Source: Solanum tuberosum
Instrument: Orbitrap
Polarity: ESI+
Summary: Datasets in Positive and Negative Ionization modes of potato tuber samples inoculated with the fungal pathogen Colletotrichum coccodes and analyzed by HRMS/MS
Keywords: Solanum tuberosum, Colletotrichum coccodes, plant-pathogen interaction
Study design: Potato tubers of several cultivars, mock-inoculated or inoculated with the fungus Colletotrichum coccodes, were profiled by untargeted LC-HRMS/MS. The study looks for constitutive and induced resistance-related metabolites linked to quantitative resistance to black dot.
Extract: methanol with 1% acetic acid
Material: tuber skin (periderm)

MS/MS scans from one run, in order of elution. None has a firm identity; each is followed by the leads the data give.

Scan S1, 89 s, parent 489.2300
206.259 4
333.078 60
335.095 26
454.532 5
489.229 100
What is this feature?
Ion formula probably C21H38NaO11+. A better scan would help confirm this.

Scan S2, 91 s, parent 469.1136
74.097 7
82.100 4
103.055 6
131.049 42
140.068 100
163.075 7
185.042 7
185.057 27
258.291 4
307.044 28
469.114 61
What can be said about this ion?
Small ions: 103.055 C8H7+, 74.097 C4H12N+.

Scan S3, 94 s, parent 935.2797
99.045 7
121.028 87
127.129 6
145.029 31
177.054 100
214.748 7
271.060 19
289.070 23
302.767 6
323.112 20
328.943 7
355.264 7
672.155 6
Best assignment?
Main product ions: 177.054 C10H9O3+, 145.029 C9H5O2+, 121.028 C7H5O2+. C43H51O23+; most likely C43H50O23 as [M+H]+. No structure assigned.
Candidates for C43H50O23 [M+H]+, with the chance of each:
  COc1cc(C=CC(=O)OC2C(C)OC(OCC3OC(OC4=C(c5ccc(O)c(O)c5)OC5=CC(O)C=C(OC6OC(CO)C(O)C(O)C6O)C5=C4)C(O)C(O)C3O)C(O)C2O)ccc1O (in silico): 0.16
  not listed: 0.84

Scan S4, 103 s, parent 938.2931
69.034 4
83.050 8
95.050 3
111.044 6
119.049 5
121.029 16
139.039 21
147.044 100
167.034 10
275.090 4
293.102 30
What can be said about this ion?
Assigned ions: 293.102 C15H17O6+, 167.034 C8H7O4+, 147.044 C9H7O2+, 139.039 C7H7O3+, 121.029 C7H5O2+, 83.050 C5H7O+. Ion formula probably C42H52NO23+.
Candidates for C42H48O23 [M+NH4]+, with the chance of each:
  CC1OC(OCC2OC(OC3=Cc4c(cc(O)cc4OC4OC(CO)C(O)C(O)C4O)OC3c3cc(O)c(O)c(O)c3)C(O)C(O)C2O)C(O)C(O)C1OC(=O)C=Cc1ccc(O)cc1: 0.15
  CC1OC(OCC2OC(OC3=Cc4c(cc(O)cc4OC4OC(CO)C(O)C(O)C4O)OC3c3cc(O)c(O)c(O)c3)C(O)C(O)C2O)C(O)C(OC(=O)C=Cc2ccc(O)cc2)C1O: 0.06
  CC1OC(OCC2OC(OC3=Cc4c(cc(O)cc4OC4OC(COC(=O)C=Cc5ccc(O)cc5)C(O)C(O)C4O)OC3c3cc(O)c(O)c(O)c3)C(O)C(O)C2O)C(O)C(O)C1O: 0.04
  not listed: 0.75

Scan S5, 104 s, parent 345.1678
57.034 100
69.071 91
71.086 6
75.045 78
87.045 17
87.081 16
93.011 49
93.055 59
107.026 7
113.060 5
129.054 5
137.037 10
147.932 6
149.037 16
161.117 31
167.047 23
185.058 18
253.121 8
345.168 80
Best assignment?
Small ions: 75.045 C3H7O2+, 69.071 C5H9+, 57.034 C3H5O+. Tentative formulas, best first: C13H30O8P+ 0.30.

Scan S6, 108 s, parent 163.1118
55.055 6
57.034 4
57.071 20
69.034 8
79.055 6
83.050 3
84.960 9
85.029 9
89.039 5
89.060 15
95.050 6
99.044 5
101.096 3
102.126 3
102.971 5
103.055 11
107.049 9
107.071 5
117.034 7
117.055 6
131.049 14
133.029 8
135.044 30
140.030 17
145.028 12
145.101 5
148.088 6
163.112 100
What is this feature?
Neutral losses: H2O to 145.101, C4H8 to 107.049, C5H8 to 95.050. Peaks explained: 107.049 C7H7O+, 103.055 C8H7+, 57.071 C4H9+. Ion formula probably C11H15O+.

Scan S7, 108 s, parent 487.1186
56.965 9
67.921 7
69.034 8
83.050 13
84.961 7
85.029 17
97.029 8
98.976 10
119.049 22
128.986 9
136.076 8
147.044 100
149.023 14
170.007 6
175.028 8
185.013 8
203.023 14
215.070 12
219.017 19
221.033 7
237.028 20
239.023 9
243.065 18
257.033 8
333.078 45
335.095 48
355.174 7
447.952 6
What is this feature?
Small ions: 97.029 C5H5O2+, 85.029 C4H5O2+, 83.050 C5H7O+.

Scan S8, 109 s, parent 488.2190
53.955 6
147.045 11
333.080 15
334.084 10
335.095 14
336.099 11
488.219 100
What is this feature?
C21H36NaO11+; most likely C21H36O11 as [M+Na]+. No structure assigned. The selected precursor is its M+1 isotope peak.
